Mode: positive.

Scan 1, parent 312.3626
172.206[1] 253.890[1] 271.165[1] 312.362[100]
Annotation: Ion formula C21H46N+; adduct and structure open. tR 32.6 min.

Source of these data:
Sample origin: Homo sapiens
Mass spectrometer: LTQ Orbitrap Velos
Preparation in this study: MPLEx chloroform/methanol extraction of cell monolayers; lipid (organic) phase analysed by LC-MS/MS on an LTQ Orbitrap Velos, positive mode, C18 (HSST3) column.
Treatment: pandemic H1N1 influenza virus (Cal04)
Material: cultured lung cells, lipid extract
Time: 12 h
Extract: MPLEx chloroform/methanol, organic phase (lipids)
Strain: Calu-3
Method: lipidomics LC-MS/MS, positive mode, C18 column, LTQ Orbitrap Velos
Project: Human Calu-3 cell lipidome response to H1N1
